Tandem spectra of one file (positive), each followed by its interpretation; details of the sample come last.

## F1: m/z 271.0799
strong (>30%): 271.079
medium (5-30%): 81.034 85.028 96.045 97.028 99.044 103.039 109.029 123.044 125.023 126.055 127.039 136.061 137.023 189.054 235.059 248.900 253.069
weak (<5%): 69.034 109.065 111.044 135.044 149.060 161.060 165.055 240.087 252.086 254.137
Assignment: Mass differences fit H2O to 253.069, 2 H2O to 235.059. Formula candidates: C12H15O7+ (score 0.67, explains 76%). The first would be C12H14O7 as [M+H]+. Under C12H15O7+: fragments: 253.069 C12H13O6+, 235.059 C12H11O5+, 189.054 C11H9O3+, 165.055 C9H9O3+, 161.060 C10H9O2+, 149.060 C9H9O2+, 137.023 C7H5O3+, 135.044 C8H7O2+, 127.039 C6H7O3+, 125.023 C6H5O3+, 123.044 C7H7O2+, 111.044 C6H7O2+, 109.065 C7H9O+, 109.029 C6H5O2+, 103.039 C4H7O3+, 99.044 C5H7O2+, 97.028 C5H5O2+, 85.028 C4H5O2+, 81.034 C5H5O+, 69.034 C4H5O+. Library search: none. Observed at 0.4 min.

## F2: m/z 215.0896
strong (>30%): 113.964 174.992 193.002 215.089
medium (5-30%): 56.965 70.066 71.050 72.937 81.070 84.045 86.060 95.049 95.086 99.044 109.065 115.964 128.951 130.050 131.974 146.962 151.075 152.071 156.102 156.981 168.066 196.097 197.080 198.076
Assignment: Small ions: 95.086 C7H11+, 86.060 C4H8NO+, 84.045 C4H6NO+, 71.050 C4H7O+, 70.066 C4H8N+. No confident formula. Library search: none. Observed at 0.4 min.

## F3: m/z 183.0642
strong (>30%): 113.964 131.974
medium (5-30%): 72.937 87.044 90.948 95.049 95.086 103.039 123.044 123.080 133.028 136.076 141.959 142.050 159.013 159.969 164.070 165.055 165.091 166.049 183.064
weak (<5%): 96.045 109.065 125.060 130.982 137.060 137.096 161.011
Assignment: C9H11O4+; most likely C9H10O4 as [M+H]+. No structure assigned. Much of the strong signal is not assigned to this ion. Observed at 0.4 min.

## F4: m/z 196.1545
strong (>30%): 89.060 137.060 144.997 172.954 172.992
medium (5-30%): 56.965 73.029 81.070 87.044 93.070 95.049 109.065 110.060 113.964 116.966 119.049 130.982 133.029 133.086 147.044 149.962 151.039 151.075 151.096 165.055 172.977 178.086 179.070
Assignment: Ion formula probably C8H22NO4+. Much of the strong signal is not assigned to this ion. Observed at 0.4 min.

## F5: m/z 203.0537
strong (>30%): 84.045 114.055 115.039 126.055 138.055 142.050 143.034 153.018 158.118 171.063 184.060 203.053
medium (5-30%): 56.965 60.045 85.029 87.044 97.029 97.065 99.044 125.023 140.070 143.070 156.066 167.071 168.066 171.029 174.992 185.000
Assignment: Small ions: 142.050 C6H8NO3+, 115.039 C5H7O3+, 87.044 C4H7O2+, 85.029 C4H5O2+, 84.045 C4H6NO+, 60.045 C2H6NO+. No confident formula. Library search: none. Observed at 0.4 min.

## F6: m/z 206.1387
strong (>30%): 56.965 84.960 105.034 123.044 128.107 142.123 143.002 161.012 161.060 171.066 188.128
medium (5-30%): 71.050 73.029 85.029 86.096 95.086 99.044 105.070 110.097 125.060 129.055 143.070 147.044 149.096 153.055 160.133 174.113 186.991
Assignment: C9H20NO4+; most likely C9H19NO4 as [M+H]+. No structure assigned. Confidence 0.90. Observed at 0.4 min.
Fragment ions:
  188.128 = C9H18NO3+ (H2O lost)
  174.113 = C8H16NO3+ (CH4O lost)
  160.133 = C8H18NO2+ (CH2O2 lost)
  143.070 = C7H11O3+ (C2H9NO lost)
  142.123 = C8H16NO+ (CH2O2 + H2O lost)
  129.055 = C6H9O3+ (C3H11NO lost)
  128.107 = C7H14NO+ (C2H6O3 lost)
  125.060 = C7H9O2+ (C2H11NO2 lost)
  110.097 = C7H12N+ (C2H8O4 lost)
  105.070 = C8H9+ (CH11NO4 lost)
  105.034 = C7H5O+ (C2H15NO3 lost)
  99.044 = C5H7O2+ (C4H13NO2 lost)
  95.086 = C7H11+ (C2H9NO4 lost)
  86.096 = C5H12N+ (C4H8O4 lost)
  85.029 = C4H5O2+ (C5H15NO2 lost)
  73.029 = C3H5O2+ (C6H15NO2 lost)
  71.050 = C4H7O+ (C5H13NO3 lost)

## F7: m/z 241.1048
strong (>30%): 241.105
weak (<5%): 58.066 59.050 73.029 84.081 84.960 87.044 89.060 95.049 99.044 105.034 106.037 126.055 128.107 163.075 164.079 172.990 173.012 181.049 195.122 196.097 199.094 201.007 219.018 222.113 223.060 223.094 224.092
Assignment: Mass differences fit H2O to 223.094, C2H2O to 199.094. Small ions: 89.060 C4H9O2+, 87.044 C4H7O2+, 84.081 C5H10N+, 73.029 C3H5O2+, 59.050 C3H7O+, 58.066 C3H8N+. No confident formula. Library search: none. Observed at 0.4 min.

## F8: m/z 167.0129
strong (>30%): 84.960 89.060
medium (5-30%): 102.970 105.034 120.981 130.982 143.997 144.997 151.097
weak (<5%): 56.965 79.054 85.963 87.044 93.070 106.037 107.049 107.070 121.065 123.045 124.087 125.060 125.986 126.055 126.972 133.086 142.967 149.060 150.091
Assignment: Reads as inorganic or metal-containing ion. Confidence 0.80. Observed at 0.4 min.

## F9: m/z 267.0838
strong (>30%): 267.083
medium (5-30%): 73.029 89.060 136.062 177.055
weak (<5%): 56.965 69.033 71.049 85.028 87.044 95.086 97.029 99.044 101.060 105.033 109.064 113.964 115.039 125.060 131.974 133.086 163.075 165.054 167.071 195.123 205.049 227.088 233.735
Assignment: Ion formula probably C11H16NaO6+. This scan alone may not settle the call. Confidence 0.74. Observed at 0.5 min.
Fragment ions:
  267.083 = precursor
  177.055 = C10H9O3+ (CH7NaO3 lost)
  167.071 = C9H11O3+ (C2H5NaO3 lost)
  165.054 = C9H9O3+ (C2H7NaO3 lost)
  163.075 = C10H11O2+ (CH5NaO4 lost)
  133.086 = C6H13O3+ (C5H3NaO3 lost)
  125.060 = C7H9O2+ (C4H7NaO4 lost)
  115.039 = C5H7O3+ (C6H9NaO3 lost)
  109.064 = C7H9O+ (C4H7NaO5 lost)
  105.033 = C7H5O+ (C4H11NaO5 lost)
  101.060 = C5H9O2+ (C6H7NaO4 lost)
  99.044 = C5H7O2+ (C6H9NaO4 lost)
  97.029 = C5H5O2+ (C6H11NaO4 lost)
  95.086 = C7H11+ (C4H5NaO6 lost)
  89.060 = C4H9O2+ (C7H7NaO4 lost)
  87.044 = C4H7O2+ (C7H9NaO4 lost)
  85.028 = C4H5O2+ (C7H11NaO4 lost)
  73.029 = C3H5O2+ (C8H11NaO4 lost)
  71.049 = C4H7O+ (C7H9NaO5 lost)
  69.033 = C4H5O+ (C7H11NaO5 lost)

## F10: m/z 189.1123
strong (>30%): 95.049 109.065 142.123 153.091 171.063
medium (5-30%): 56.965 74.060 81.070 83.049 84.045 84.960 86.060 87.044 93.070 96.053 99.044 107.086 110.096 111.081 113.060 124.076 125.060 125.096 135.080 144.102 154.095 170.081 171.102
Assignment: C9H17O4+; most likely C9H16O4 as [M+H]+. No structure assigned. Confidence 0.80. Observed at 0.5 min.
Fragment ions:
  171.102 = C9H15O3+ (H2O lost)
  153.091 = C9H13O2+ (2 H2O lost)
  135.080 = C9H11O+ (3 H2O lost)
  125.096 = C8H13O+ (CH2O2 + H2O lost)
  125.060 = C7H9O2+ (C2H8O2 lost)
  113.060 = C6H9O2+ (C3H8O2 lost)
  111.081 = C7H11O+ (C2H6O3 lost)
  109.065 = C7H9O+ (C2H8O3 lost)
  107.086 = C8H11+ (CH6O4 lost)
  99.044 = C5H7O2+ (C4H10O2 lost)
  95.049 = C6H7O+ (C3H10O3 lost)
  93.070 = C7H9+ (C2H8O4 lost)
  87.044 = C4H7O2+ (C5H10O2 lost)
  83.049 = C5H7O+ (C4H10O3 lost)
  81.070 = C6H9+ (C3H8O4 lost)

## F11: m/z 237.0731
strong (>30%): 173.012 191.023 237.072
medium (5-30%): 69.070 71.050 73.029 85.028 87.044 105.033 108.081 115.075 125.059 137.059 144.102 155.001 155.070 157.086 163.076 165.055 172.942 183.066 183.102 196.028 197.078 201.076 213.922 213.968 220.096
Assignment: Small ions: 87.044 C4H7O2+, 85.028 C4H5O2+, 73.029 C3H5O2+, 71.050 C4H7O+, 69.070 C5H9+. No confident formula. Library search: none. Observed at 0.5 min.

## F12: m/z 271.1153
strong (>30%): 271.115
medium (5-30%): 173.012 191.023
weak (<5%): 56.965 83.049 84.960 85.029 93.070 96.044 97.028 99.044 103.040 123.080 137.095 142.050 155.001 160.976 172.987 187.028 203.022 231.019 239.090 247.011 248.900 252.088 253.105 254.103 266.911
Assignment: Ion formula probably C11H20NaO6+. This scan alone may not settle the call. Observed at 0.5 min.

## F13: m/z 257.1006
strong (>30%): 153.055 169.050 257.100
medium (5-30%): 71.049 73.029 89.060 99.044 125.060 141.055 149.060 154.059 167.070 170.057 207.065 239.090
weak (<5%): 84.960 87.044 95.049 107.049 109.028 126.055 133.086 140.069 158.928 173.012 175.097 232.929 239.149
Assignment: Mass differences fit C5H8O4 to 125.060. Formula candidates: C12H17O6+ (score 0.72, explains 84%). The first would be C12H16O6 as [M+H]+. Under C12H17O6+: assigned ions: 239.090 C12H15O5+, 207.065 C11H11O4+, 175.097 C8H15O4+, 169.050 C8H9O4+, 167.070 C9H11O3+, 153.055 C8H9O3+, 149.060 C9H9O2+, 141.055 C7H9O3+, 133.086 C6H13O3+, 125.060 C7H9O2+, 109.028 C6H5O2+, 107.049 C7H7O+, 99.044 C5H7O2+, 95.049 C6H7O+, 89.060 C4H9O2+, 73.029 C3H5O2+, 71.049 C4H7O+. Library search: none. Observed at 0.5 min.

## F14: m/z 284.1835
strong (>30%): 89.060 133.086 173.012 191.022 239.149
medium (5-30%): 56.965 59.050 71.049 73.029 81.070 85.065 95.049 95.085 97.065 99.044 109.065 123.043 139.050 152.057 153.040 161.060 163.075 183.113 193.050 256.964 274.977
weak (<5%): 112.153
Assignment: Ion formula probably C13H27NNaO4+. Another ion of the same compound would help confirm this. Confidence 0.50. Observed at 0.5 min.
Fragment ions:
  133.086 = C6H13O3+ (C7H14NNaO lost)
  123.043 = C7H7O2+ (C6H20NNaO2 lost)
  109.065 = C7H9O+ (C6H18NNaO3 lost)
  99.044 = C5H7O2+ (C8H20NNaO2 lost)
  97.065 = C6H9O+ (C7H18NNaO3 lost)
  95.085 = C7H11+ (C6H16NNaO4 lost)
  95.049 = C6H7O+ (C7H20NNaO3 lost)
  89.060 = C4H9O2+ (C9H18NNaO2 lost)
  85.065 = C5H9O+ (C8H18NNaO3 lost)
  81.070 = C6H9+
  73.029 = C3H5O2+
  71.049 = C4H7O+
  59.050 = C3H7O+

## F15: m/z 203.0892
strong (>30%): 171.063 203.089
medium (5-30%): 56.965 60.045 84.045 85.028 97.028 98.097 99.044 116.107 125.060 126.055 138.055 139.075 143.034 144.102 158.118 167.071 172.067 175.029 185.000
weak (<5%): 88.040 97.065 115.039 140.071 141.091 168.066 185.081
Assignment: C7H16NaO5+; most likely C7H16O5 as [M+Na]+. No structure assigned. This scan alone may not settle the call. Confidence 0.90. Observed at 0.5 min.
Ranked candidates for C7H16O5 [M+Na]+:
  COC(CC(O)C(O)CO)OC (in silico): 0.07
  COC(OC)C(O)C(O)C(C)O (in silico): 0.04
  not listed: 0.89
Fragment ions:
  203.089 = precursor
  171.063 = C6H12NaO4+ (CH4O lost)
  125.060 = C7H9O2+ (H7NaO3 lost)
  115.039 = C5H7O3+ (C2H9NaO2 lost)
  99.044 = C5H7O2+ (C2H9NaO3 lost)
  97.065 = C6H9O+ (CH7NaO4 lost)
  97.028 = C5H5O2+ (C2H11NaO3 lost)
  85.028 = C4H5O2+ (C3H11NaO3 lost)

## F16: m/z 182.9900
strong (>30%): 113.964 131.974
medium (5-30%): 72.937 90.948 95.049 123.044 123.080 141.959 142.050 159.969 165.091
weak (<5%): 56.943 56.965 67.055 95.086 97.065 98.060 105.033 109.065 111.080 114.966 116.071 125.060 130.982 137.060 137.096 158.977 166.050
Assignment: Reads as inorganic or metal-containing ion. Confidence 0.80. Observed at 0.5 min.

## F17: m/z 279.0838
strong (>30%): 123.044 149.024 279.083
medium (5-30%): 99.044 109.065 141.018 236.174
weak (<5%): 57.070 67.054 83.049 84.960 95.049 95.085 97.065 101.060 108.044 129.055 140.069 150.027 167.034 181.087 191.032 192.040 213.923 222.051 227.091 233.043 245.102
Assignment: C12H16NaO6+; most likely C12H16O6 as [M+Na]+. No structure assigned. Confidence 0.88. Observed at 0.5 min.
Fragment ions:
  279.083 = precursor
  233.043 = C10H10NaO5+ (C2H6O lost)
  227.091 = C11H15O5+ (CHNaO lost)
  191.032 = C8H8NaO4+ (C4H8O2 lost)
  181.087 = C10H13O3+ (C2H3NaO3 lost)
  167.034 = C8H7O4+ (C4H9NaO2 lost)
  149.024 = C8H5O3+ (C4H11NaO3 lost)
  141.018 = C6H5O4+ (C6H11NaO2 lost)
  129.055 = C6H9O3+ (C6H7NaO3 lost)
  123.044 = C7H7O2+ (C5H9NaO4 lost)
  109.065 = C7H9O+ (C5H7NaO5 lost)
  101.060 = C5H9O2+ (C7H7NaO4 lost)
  99.044 = C5H7O2+ (C7H9NaO4 lost)
  97.065 = C6H9O+ (C6H7NaO5 lost)
  95.085 = C7H11+ (C5H5NaO6 lost)
  95.049 = C6H7O+ (C6H9NaO5 lost)
  83.049 = C5H7O+ (C7H9NaO5 lost)
  67.054 = C5H7+
  57.070 = C4H9+

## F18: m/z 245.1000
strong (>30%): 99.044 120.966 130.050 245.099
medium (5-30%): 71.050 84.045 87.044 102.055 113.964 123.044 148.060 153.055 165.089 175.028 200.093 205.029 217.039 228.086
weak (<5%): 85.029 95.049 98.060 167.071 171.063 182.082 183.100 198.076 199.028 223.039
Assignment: Ion formula probably C9H18NaO6+. This scan alone may not settle the call. Observed at 0.5 min.

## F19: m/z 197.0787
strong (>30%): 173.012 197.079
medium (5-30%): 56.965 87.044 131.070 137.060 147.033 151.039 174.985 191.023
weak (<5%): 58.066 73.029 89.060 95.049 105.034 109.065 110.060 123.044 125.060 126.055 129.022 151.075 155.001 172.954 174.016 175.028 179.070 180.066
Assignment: Ion formula probably C8H14NaO4+. This scan alone may not settle the call. Observed at 0.5 min.

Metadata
Species: Homo sapiens
MS platform: Q Exactive
Sample metadata: extract: ethanol-water (9:1); time: day 2; material: arm skin swab; method: C18 reverse phase, positive ESI, Q Exactive
Tags: SEED, untargeted metabolomics, fecal
